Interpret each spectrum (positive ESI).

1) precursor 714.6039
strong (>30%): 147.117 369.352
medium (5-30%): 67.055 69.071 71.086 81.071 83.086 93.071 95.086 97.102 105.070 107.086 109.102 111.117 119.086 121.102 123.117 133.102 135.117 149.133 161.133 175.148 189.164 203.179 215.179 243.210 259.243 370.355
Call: Tentative composition C45H80NO5+. It comes off at 670 s.
Annotated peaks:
- m/z 67.055 C5H7+
- m/z 69.071 C5H9+
- m/z 71.086 C5H11+
- m/z 81.071 C6H9+
- m/z 83.086 C6H11+
- m/z 93.071 C7H9+
- m/z 95.086 C7H11+
- m/z 97.102 C7H13+
- m/z 105.070 C8H9+
- m/z 107.086 C8H11+
- m/z 109.102 C8H13+
- m/z 111.117 C8H15+
- m/z 119.086 C9H11+
- m/z 121.102 C9H13+
- m/z 123.117 C9H15+
- m/z 133.102 C10H13+
- m/z 135.117 C10H15+
- m/z 147.117 C11H15+
- m/z 149.133 C11H17+
- m/z 161.133 C12H17+
- m/z 175.148 C13H19+
- m/z 189.164 C14H21+
- m/z 203.179 C15H23+
- m/z 215.179 C16H23+
- m/z 243.210 C18H27+
- m/z 259.243 C19H31+
- m/z 369.352 C27H45+

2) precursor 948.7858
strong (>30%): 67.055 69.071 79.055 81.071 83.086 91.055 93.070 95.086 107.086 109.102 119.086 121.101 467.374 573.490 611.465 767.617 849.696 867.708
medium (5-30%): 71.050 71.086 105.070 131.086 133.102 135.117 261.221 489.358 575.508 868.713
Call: Small ions: 135.117 C10H15+, 133.102 C10H13+, 131.086 C10H11+, 121.101 C9H13+, 119.086 C9H11+, 109.102 C8H13+, 107.086 C8H11+, 105.070 C8H9+, 95.086 C7H11+, 93.070 C7H9+, 91.055 C7H7+, 83.086 C6H11+, 81.071 C6H9+, 79.055 C6H7+, 71.086 C5H11+, 71.050 C4H7O+, 69.071 C5H9+, 67.055 C5H7+. Commonly read as 91.055 (benzyl or tropylium), though other structures fit. It comes off at 676 s.

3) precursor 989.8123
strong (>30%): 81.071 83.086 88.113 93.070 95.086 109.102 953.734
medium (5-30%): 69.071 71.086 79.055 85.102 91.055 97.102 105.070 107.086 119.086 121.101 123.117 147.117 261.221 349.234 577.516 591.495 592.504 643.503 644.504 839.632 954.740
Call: Small ions: 147.117 C11H15+, 123.117 C9H15+, 121.101 C9H13+, 119.086 C9H11+, 109.102 C8H13+, 107.086 C8H11+, 105.070 C8H9+, 97.102 C7H13+, 95.086 C7H11+, 93.070 C7H9+, 91.055 C7H7+, 88.113 C5H14N+, 85.102 C6H13+, 83.086 C6H11+, 81.071 C6H9+, 79.055 C6H7+, 71.086 C5H11+, 69.071 C5H9+. Commonly read as 91.055 (benzyl or tropylium), though other structures fit. It comes off at 676 s.

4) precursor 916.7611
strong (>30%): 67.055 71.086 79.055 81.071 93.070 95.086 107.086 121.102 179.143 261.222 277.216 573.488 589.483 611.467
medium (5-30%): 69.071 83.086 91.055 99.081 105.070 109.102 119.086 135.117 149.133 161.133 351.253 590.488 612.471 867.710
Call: Ion formula C56H102NO8+; adduct and structure open. Likely class: Glycerolipids. It comes off at 674 s.
Annotated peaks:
- m/z 67.055 C5H7+
- m/z 69.071 C5H9+
- m/z 71.086 C5H11+
- m/z 79.055 C6H7+
- m/z 81.071 C6H9+
- m/z 83.086 C6H11+
- m/z 91.055 C7H7+
- m/z 93.070 C7H9+
- m/z 95.086 C7H11+
- m/z 99.081 C6H11O+
- m/z 105.070 C8H9+
- m/z 107.086 C8H11+
- m/z 109.102 C8H13+
- m/z 119.086 C9H11+
- m/z 121.102 C9H13+
- m/z 135.117 C10H15+
- m/z 149.133 C11H17+
- m/z 161.133 C12H17+
- m/z 179.143 C12H19O+
- m/z 261.222 C18H29O+
- m/z 277.216 C18H29O2+
- m/z 351.253 C21H35O4+
- m/z 573.488 C37H65O4+
- m/z 589.483 C37H65O5+
- m/z 867.710 C55H95O7+ loss of CH7NO

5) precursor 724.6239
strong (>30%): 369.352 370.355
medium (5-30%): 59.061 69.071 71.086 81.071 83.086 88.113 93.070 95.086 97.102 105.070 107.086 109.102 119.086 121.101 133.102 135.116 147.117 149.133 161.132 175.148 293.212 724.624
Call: Likely formula C47H78O4 ([M+NH4]+, ion C47H82NO4+). Likely class: Steroids and steroid derivatives. It comes off at 677 s.
Annotated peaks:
- m/z 69.071 C5H9+
- m/z 71.086 C5H11+
- m/z 81.071 C6H9+
- m/z 83.086 C6H11+
- m/z 93.070 C7H9+
- m/z 95.086 C7H11+
- m/z 97.102 C7H13+
- m/z 105.070 C8H9+
- m/z 107.086 C8H11+
- m/z 109.102 C8H13+
- m/z 119.086 C9H11+
- m/z 121.101 C9H13+
- m/z 133.102 C10H13+
- m/z 135.116 C10H15+
- m/z 147.117 C11H15+
- m/z 149.133 C11H17+
- m/z 161.132 C12H17+
- m/z 175.148 C13H19+
- m/z 293.212 C18H29O3+
- m/z 369.352 C27H45+
- m/z 724.624 C47H82NO4+ precursor

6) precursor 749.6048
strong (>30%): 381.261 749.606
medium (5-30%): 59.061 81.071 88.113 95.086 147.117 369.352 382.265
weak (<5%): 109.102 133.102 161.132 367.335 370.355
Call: Likely formula C47H82O5 ([M+Na]+, ion C47H82NaO5+). Another ion of the same compound would help confirm this. It comes off at 677 s.
Annotated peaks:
- m/z 81.071 C6H9+
- m/z 95.086 C7H11+
- m/z 109.102 C8H13+
- m/z 133.102 C10H13+
- m/z 147.117 C11H15+
- m/z 161.132 C12H17+
- m/z 749.606 C47H82NaO5+ precursor

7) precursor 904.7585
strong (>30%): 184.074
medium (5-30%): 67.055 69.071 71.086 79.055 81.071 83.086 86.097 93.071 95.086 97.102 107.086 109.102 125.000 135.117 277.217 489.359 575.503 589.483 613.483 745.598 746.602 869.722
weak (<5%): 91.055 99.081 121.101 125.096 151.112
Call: Small ions: 135.117 C10H15+, 109.102 C8H13+, 107.086 C8H11+, 97.102 C7H13+, 95.086 C7H11+, 93.071 C7H9+, 86.097 C5H12N+, 83.086 C6H11+, 81.071 C6H9+, 79.055 C6H7+, 71.086 C5H11+, 69.071 C5H9+, 67.055 C5H7+. It comes off at 666 s.

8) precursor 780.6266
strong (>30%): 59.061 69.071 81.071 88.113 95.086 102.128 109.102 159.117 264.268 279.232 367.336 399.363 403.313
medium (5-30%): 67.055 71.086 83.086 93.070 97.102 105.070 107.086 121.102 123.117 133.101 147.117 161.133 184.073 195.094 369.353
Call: Small ions: 161.133 C12H17+, 159.117 C12H15+, 133.101 C10H13+, 123.117 C9H15+, 121.102 C9H13+, 109.102 C8H13+, 107.086 C8H11+, 105.070 C8H9+, 102.128 C6H16N+, 97.102 C7H13+, 95.086 C7H11+, 93.070 C7H9+, 88.113 C5H14N+, 83.086 C6H11+, 81.071 C6H9+, 71.086 C5H11+, 69.071 C5H9+, 67.055 C5H7+, 59.061 C2H7N2+. It comes off at 674 s.

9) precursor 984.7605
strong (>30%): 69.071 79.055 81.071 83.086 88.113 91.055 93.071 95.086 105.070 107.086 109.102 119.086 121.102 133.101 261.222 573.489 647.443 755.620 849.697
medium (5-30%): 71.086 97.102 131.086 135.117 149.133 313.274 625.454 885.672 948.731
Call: Small ions: 149.133 C11H17+, 135.117 C10H15+, 133.101 C10H13+, 131.086 C10H11+, 121.102 C9H13+, 119.086 C9H11+, 109.102 C8H13+, 107.086 C8H11+, 105.070 C8H9+, 97.102 C7H13+, 95.086 C7H11+, 93.071 C7H9+, 91.055 C7H7+, 88.113 C5H14N+, 83.086 C6H11+, 81.071 C6H9+, 79.055 C6H7+, 71.086 C5H11+, 69.071 C5H9+. Commonly read as 91.055 (benzyl or tropylium), though other structures fit. It comes off at 676 s.

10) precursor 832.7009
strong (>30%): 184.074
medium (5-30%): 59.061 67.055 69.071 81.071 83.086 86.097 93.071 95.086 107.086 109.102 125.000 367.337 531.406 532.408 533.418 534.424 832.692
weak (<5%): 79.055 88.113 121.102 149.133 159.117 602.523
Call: Small ions: 109.102 C8H13+, 107.086 C8H11+, 95.086 C7H11+, 93.071 C7H9+, 86.097 C5H12N+, 83.086 C6H11+, 81.071 C6H9+, 69.071 C5H9+, 67.055 C5H7+, 59.061 C2H7N2+. It comes off at 666 s.

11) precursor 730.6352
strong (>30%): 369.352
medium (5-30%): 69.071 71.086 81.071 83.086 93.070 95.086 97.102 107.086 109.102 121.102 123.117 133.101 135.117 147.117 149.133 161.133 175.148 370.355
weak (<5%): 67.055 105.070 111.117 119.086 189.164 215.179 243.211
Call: Tentative composition C46H84NO5+. This scan alone may not settle the call. It comes off at 673 s.
Annotated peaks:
- m/z 67.055 C5H7+
- m/z 69.071 C5H9+
- m/z 71.086 C5H11+
- m/z 81.071 C6H9+
- m/z 83.086 C6H11+
- m/z 93.070 C7H9+
- m/z 95.086 C7H11+
- m/z 97.102 C7H13+
- m/z 105.070 C8H9+
- m/z 107.086 C8H11+
- m/z 109.102 C8H13+
- m/z 111.117 C8H15+
- m/z 119.086 C9H11+
- m/z 121.102 C9H13+
- m/z 123.117 C9H15+
- m/z 133.101 C10H13+
- m/z 135.117 C10H15+
- m/z 147.117 C11H15+
- m/z 149.133 C11H17+
- m/z 161.133 C12H17+
- m/z 175.148 C13H19+
- m/z 189.164 C14H21+
- m/z 215.179 C16H23+
- m/z 243.211 C18H27+
- m/z 369.352 C27H45+

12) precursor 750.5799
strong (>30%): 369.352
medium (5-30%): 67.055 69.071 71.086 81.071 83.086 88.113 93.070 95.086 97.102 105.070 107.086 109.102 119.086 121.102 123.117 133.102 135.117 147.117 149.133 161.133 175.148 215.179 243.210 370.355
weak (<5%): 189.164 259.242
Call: Small ions: 161.133 C12H17+, 149.133 C11H17+, 147.117 C11H15+, 135.117 C10H15+, 133.102 C10H13+, 123.117 C9H15+, 121.102 C9H13+, 119.086 C9H11+, 109.102 C8H13+, 107.086 C8H11+, 105.070 C8H9+, 97.102 C7H13+, 95.086 C7H11+, 93.070 C7H9+, 88.113 C5H14N+, 83.086 C6H11+, 81.071 C6H9+, 71.086 C5H11+, 69.071 C5H9+, 67.055 C5H7+. Candidate ion formulas, none certain: C51H76NO3+ (score 0.15, explains 94%). It comes off at 665 s.

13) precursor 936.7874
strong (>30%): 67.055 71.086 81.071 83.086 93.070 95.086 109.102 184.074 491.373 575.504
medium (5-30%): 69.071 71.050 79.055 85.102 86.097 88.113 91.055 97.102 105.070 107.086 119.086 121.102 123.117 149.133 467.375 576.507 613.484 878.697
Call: Small ions: 149.133 C11H17+, 123.117 C9H15+, 121.102 C9H13+, 119.086 C9H11+, 109.102 C8H13+, 107.086 C8H11+, 105.070 C8H9+, 97.102 C7H13+, 95.086 C7H11+, 93.070 C7H9+, 91.055 C7H7+, 88.113 C5H14N+, 86.097 C5H12N+, 85.102 C6H13+, 83.086 C6H11+, 81.071 C6H9+, 79.055 C6H7+, 71.086 C5H11+, 71.050 C4H7O+, 69.071 C5H9+, 67.055 C5H7+. Commonly read as 91.055 (benzyl or tropylium), though other structures fit. It comes off at 671 s.

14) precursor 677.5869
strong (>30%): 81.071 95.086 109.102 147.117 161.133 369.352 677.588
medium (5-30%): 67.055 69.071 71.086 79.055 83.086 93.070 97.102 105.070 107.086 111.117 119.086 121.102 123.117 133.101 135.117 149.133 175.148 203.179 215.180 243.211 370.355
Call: Tentative composition C46H77O3+. It comes off at 677 s.
Annotated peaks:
- m/z 67.055 C5H7+
- m/z 69.071 C5H9+
- m/z 71.086 C5H11+
- m/z 79.055 C6H7+
- m/z 81.071 C6H9+
- m/z 83.086 C6H11+
- m/z 93.070 C7H9+
- m/z 95.086 C7H11+
- m/z 97.102 C7H13+
- m/z 105.070 C8H9+
- m/z 107.086 C8H11+
- m/z 109.102 C8H13+
- m/z 111.117 C8H15+
- m/z 119.086 C9H11+
- m/z 121.102 C9H13+
- m/z 123.117 C9H15+
- m/z 133.101 C10H13+
- m/z 135.117 C10H15+
- m/z 147.117 C11H15+
- m/z 149.133 C11H17+
- m/z 161.133 C12H17+
- m/z 175.148 C13H19+
- m/z 203.179 C15H23+
- m/z 215.180 C16H23+
- m/z 243.211 C18H27+
- m/z 369.352 C27H45+
- m/z 677.588 C46H77O3+ precursor
Ranked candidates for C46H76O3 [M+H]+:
- CCCCCCc1oc(CCCCCCC(=O)OC2CCC3(C)C(=CCC4C3CCC3(C)C(C(C)CCCC(C)C)CCC43)C2)c(C)c1C (11%)
- CCCCc1oc(CCCCCCCCC(=O)OC2CCC3(C)C(=CCC4C3CCC3(C)C(C(C)CCCC(C)C)CCC43)C2)c(C)c1C (5%)
- something else (84%)

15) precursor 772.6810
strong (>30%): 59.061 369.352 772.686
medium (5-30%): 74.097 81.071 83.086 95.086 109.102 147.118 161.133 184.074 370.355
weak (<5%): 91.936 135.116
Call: Small ions: 161.133 C12H17+, 147.118 C11H15+, 109.102 C8H13+, 95.086 C7H11+, 83.086 C6H11+, 81.071 C6H9+, 74.097 C4H12N+, 59.061 C2H7N2+. It comes off at 678 s.

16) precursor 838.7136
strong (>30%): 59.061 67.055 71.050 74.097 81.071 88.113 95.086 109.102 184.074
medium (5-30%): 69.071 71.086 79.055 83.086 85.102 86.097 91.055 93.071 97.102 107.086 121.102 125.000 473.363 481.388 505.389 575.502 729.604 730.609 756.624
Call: Small ions: 121.102 C9H13+, 109.102 C8H13+, 107.086 C8H11+, 97.102 C7H13+, 95.086 C7H11+, 93.071 C7H9+, 91.055 C7H7+, 88.113 C5H14N+, 86.097 C5H12N+, 85.102 C6H13+, 83.086 C6H11+, 81.071 C6H9+, 79.055 C6H7+, 74.097 C4H12N+, 71.086 C5H11+, 71.050 C4H7O+, 69.071 C5H9+, 67.055 C5H7+, 59.061 C2H7N2+. It comes off at 673 s.

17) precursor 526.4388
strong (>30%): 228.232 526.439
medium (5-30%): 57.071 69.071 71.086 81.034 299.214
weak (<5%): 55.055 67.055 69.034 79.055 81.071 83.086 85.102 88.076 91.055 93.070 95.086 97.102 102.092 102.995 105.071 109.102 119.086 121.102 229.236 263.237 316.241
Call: Small ions: 109.102 C8H13+, 105.071 C8H9+, 97.102 C7H13+, 95.086 C7H11+, 93.070 C7H9+, 91.055 C7H7+, 88.076 C4H10NO+, 85.102 C6H13+, 83.086 C6H11+, 81.071 C6H9+, 81.034 C5H5O+, 71.086 C5H11+, 69.071 C5H9+, 69.034 C4H5O+, 67.055 C5H7+, 57.071 C4H9+. Candidate ion formulas, none certain: C31H61NO3P+ (score 0.11, explains 96%). It comes off at 665 s.

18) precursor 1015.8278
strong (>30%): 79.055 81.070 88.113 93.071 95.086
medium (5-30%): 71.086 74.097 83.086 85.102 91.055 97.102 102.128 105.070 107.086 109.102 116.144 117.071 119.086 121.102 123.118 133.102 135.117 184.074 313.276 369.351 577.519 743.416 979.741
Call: Small ions: 135.117 C10H15+, 133.102 C10H13+, 123.118 C9H15+, 121.102 C9H13+, 119.086 C9H11+, 117.071 C9H9+, 116.144 C7H18N+, 109.102 C8H13+, 107.086 C8H11+, 105.070 C8H9+, 102.128 C6H16N+, 97.102 C7H13+, 95.086 C7H11+, 93.071 C7H9+, 91.055 C7H7+, 88.113 C5H14N+, 85.102 C6H13+, 83.086 C6H11+, 81.070 C6H9+, 79.055 C6H7+, 74.097 C4H12N+, 71.086 C5H11+. It comes off at 678 s.

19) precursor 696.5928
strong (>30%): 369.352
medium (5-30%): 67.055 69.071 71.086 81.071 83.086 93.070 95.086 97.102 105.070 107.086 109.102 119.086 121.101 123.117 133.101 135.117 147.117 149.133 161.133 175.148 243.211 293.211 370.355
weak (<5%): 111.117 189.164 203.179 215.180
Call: Likely formula C45H74O4 ([M+NH4]+, ion C45H78NO4+). It comes off at 677 s.
Annotated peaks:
- m/z 67.055 C5H7+
- m/z 69.071 C5H9+
- m/z 71.086 C5H11+
- m/z 81.071 C6H9+
- m/z 83.086 C6H11+
- m/z 93.070 C7H9+
- m/z 95.086 C7H11+
- m/z 97.102 C7H13+
- m/z 105.070 C8H9+
- m/z 107.086 C8H11+
- m/z 109.102 C8H13+
- m/z 111.117 C8H15+
- m/z 119.086 C9H11+
- m/z 121.101 C9H13+
- m/z 123.117 C9H15+
- m/z 133.101 C10H13+
- m/z 135.117 C10H15+
- m/z 147.117 C11H15+
- m/z 149.133 C11H17+
- m/z 161.133 C12H17+
- m/z 175.148 C13H19+
- m/z 189.164 C14H21+
- m/z 203.179 C15H23+
- m/z 215.180 C16H23+
- m/z 243.211 C18H27+
- m/z 293.211 C18H29O3+
- m/z 369.352 C27H45+

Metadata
Organism or sample type: Homo sapiens
Study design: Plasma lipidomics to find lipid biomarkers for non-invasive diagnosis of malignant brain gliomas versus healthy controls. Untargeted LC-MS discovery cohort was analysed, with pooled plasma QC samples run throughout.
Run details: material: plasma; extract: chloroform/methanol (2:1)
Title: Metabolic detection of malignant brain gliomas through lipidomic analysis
Keywords: Malignant brain gliomas, Lipidomics
Accession: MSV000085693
